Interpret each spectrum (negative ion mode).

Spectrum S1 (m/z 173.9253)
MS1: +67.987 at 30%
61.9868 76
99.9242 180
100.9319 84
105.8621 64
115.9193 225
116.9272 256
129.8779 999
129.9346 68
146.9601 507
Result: Likely inorganic or metal-containing ion. Eluted at 25.9 min. Energy setting: 21.5.

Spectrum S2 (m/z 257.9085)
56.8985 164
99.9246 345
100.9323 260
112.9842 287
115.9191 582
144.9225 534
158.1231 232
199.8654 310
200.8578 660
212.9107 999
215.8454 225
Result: Likely inorganic or metal-containing ion. Eluted at 26.4 min. Energy setting: 21.5.

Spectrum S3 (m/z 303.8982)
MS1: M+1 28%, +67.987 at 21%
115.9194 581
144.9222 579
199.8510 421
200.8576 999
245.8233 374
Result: Likely inorganic or metal-containing ion. Eluted at 26.4 min. Energy setting: 21.5.

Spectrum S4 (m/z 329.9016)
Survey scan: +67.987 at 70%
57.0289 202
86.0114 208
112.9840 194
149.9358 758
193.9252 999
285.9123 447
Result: Likely inorganic or metal-containing ion. Eluted at 26.6 min. Energy setting: 21.5.

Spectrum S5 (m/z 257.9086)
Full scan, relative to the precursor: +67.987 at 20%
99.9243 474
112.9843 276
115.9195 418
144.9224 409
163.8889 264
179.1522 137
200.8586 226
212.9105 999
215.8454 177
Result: Likely inorganic or metal-containing ion. Eluted at 27.3 min. Energy setting: 21.5.

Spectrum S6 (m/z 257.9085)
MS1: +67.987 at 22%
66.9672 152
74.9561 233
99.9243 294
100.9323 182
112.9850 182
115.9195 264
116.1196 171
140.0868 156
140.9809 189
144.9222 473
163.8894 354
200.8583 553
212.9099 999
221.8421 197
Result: Likely inorganic or metal-containing ion. Eluted at 27.8 min. Energy setting: 21.5.

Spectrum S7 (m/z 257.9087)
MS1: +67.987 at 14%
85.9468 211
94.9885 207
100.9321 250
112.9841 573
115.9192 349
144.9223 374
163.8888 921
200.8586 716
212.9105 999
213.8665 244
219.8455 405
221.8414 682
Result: Likely inorganic or metal-containing ion. Eluted at 28.6 min. Energy setting: 21.5.

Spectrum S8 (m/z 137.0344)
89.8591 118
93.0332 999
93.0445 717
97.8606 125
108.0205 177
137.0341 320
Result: Mass differences fit CO2 to 93.0445. No formula scored well. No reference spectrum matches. The spectrum may be mixed. Eluted at 29.8 min. Energy setting: 21.5.

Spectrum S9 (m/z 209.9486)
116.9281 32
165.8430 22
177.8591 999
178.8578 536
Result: Likely inorganic or metal-containing ion. The spectrum may be mixed. Eluted at 31.6 min. Energy setting: 21.5.

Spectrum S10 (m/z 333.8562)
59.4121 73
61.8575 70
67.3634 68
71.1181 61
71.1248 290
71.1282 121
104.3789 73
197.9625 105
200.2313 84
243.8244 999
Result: Likely inorganic or metal-containing ion. This scan alone may not settle the call. Eluted at 34.1 min. Energy setting: 21.5.

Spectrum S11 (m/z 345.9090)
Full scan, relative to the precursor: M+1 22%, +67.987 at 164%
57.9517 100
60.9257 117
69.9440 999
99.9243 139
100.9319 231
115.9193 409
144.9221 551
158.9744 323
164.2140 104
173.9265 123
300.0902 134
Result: Likely inorganic or metal-containing ion. Eluted at 38.3 min. Energy setting: 21.5.

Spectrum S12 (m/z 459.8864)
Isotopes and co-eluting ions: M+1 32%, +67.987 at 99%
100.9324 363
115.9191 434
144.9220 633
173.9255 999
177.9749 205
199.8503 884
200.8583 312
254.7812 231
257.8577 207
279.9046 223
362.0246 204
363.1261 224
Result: Likely inorganic or metal-containing ion. Eluted at 38.4 min. Energy setting: 21.5.

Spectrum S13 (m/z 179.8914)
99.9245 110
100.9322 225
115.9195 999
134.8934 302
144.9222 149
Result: Likely inorganic or metal-containing ion. Eluted at 38.7 min. Energy setting: 21.5.

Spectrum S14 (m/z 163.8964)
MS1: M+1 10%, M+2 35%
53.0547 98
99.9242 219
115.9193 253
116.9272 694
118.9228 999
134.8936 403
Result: Likely inorganic or metal-containing ion. Eluted at 40.4 min. Energy setting: 21.5.

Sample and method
Sample origin: Solanum lycopersicum
Acquired on: Thermo Q Exactive Plus Orbitrap
Study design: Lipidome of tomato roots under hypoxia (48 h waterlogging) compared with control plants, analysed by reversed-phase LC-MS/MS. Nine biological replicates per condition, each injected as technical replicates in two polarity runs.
Method: C30 reversed phase, negative mode
Strain: Moneymaker
Treatment: control (no waterlogging)
Material: roots
Extract: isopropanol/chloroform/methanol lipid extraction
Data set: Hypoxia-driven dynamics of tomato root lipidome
